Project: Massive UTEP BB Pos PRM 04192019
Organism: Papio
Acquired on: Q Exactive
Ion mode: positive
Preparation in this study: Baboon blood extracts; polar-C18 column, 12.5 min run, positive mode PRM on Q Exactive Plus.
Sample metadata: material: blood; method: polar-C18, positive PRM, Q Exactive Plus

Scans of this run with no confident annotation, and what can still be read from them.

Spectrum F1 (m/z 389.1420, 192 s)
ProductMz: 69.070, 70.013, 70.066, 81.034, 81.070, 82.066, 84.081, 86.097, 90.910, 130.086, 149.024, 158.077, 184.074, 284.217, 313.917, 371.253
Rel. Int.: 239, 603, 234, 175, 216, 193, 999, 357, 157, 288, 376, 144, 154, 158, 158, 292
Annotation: By mass alone: 86.097 C5H12N+, 84.081 C5H10N+, 82.066 C5H8N+, 81.070 C6H9+, 70.066 C4H8N+, 69.070 C5H9+. Commonly read as 84.081 (lysine or pipecolate immonium), 70.066 (proline immonium), though other structures fit.

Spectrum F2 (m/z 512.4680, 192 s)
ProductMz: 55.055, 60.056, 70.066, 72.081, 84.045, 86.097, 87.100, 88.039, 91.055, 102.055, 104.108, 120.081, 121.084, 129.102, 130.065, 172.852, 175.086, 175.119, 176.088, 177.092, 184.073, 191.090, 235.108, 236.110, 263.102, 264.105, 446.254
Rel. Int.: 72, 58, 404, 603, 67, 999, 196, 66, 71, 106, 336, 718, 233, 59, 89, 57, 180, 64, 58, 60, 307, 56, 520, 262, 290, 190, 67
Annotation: Tentative formulas, best first: C31H62NO4+ (score 0.21, explains 61%). By mass alone: 130.065 C9H8N+, 120.081 C8H10N+, 104.108 C5H14NO+, 102.055 C4H8NO2+, 91.055 C7H7+, 88.039 C3H6NO2+, 86.097 C5H12N+, 84.045 C4H6NO+, 72.081 C4H10N+, 70.066 C4H8N+, 55.055 C4H7+. Commonly read as 120.081 (phenylalanine immonium), 104.108 (choline), 70.066 (proline immonium), though other structures fit.

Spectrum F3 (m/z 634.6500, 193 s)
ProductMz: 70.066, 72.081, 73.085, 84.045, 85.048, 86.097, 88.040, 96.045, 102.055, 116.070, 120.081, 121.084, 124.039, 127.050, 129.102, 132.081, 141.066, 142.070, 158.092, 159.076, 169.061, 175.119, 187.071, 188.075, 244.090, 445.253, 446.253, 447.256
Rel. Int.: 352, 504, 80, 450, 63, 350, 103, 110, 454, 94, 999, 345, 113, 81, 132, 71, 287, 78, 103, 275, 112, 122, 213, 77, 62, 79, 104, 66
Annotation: Tentative formulas, best first: C42H84NO2+ (score 0.34, explains 58%). By mass alone: 132.081 C9H10N+, 116.070 C5H10NO2+, 102.055 C4H8NO2+, 88.040 C3H6NO2+, 86.097 C5H12N+, 84.045 C4H6NO+, 72.081 C4H10N+, 70.066 C4H8N+. Commonly read as 86.097 (leucine or isoleucine immonium), 84.045 (glutamate or glutamine fragment), 70.066 (proline immonium), though other structures fit.

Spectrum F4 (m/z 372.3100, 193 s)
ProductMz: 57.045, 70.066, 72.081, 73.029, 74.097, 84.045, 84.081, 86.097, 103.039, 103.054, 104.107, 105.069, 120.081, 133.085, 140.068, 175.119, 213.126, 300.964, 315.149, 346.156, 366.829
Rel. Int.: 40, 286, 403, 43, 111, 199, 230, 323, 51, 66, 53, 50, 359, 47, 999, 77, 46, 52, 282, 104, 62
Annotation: Best ion formula, uncertain: C21H42NO4+. A better scan would help confirm this.
Fragment ions: 70.066 = C4H8N+; 72.081 = C4H10N+; 73.029 = C3H5O2+; 74.097 = C4H12N+; 84.045 = C4H6NO+; 84.081 = C5H10N+; 86.097 = C5H12N+; 103.039 = C4H7O3+; 103.054 = C8H7+; 104.107 = C5H14NO+; 105.069 = C8H9+; 120.081 = C8H10N+

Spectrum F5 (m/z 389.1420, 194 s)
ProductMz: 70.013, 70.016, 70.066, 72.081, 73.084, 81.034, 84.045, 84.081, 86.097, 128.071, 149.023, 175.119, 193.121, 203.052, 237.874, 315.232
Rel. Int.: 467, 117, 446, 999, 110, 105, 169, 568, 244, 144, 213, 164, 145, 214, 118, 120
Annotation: By mass alone: 86.097 C5H12N+, 84.081 C5H10N+, 84.045 C4H6NO+, 72.081 C4H10N+, 70.066 C4H8N+. Commonly read as 86.097 (leucine or isoleucine immonium), 84.081 (lysine or pipecolate immonium), 84.045 (glutamate or glutamine fragment), though other structures fit.

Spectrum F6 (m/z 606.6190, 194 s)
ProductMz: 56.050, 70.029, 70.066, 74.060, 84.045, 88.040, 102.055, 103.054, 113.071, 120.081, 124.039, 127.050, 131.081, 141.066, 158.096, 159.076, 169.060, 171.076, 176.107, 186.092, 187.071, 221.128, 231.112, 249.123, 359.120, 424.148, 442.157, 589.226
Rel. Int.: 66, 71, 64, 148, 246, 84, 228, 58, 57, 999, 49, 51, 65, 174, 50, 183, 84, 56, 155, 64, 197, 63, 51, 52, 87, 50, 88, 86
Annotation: Tentative formulas, best first: C40H80NO2+ (score 0.22, explains 59%). By mass alone: 131.081 C5H11N2O2+, 103.054 C8H7+, 102.055 C4H8NO2+, 88.040 C3H6NO2+, 84.045 C4H6NO+, 74.060 C3H8NO+, 70.066 C4H8N+, 70.029 C3H4NO+, 56.050 C3H6N+. Commonly read as 84.045 (glutamate or glutamine fragment), though other structures fit.

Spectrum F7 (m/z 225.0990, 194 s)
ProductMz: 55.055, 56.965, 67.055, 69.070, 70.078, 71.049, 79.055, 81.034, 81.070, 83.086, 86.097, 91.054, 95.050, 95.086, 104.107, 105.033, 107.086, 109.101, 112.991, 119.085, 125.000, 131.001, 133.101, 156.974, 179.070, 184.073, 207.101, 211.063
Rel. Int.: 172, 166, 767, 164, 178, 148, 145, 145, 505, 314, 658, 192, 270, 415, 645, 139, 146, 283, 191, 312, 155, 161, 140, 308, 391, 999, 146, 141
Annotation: Tentative formulas, best first: C9H13N4O3+ (score 0.14, explains 81%). By mass alone: 107.086 C8H11+, 104.107 C5H14NO+, 95.086 C7H11+, 91.054 C7H7+, 86.097 C5H12N+, 83.086 C6H11+, 81.070 C6H9+, 79.055 C6H7+, 69.070 C5H9+, 67.055 C5H7+, 55.055 C4H7+. Commonly read as 104.107 (choline), 91.054 (benzyl or tropylium), though other structures fit.

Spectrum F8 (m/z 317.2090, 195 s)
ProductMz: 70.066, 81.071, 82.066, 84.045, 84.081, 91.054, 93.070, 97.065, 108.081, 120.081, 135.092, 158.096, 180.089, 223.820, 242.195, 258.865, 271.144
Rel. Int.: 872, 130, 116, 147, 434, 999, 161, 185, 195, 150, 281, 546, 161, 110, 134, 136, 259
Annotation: By mass alone: 108.081 C7H10N+, 91.054 C7H7+, 84.081 C5H10N+, 84.045 C4H6NO+, 82.066 C5H8N+, 81.071 C6H9+, 70.066 C4H8N+. Commonly read as 91.054 (benzyl or tropylium), 84.081 (lysine or pipecolate immonium), 70.066 (proline immonium), though other structures fit.
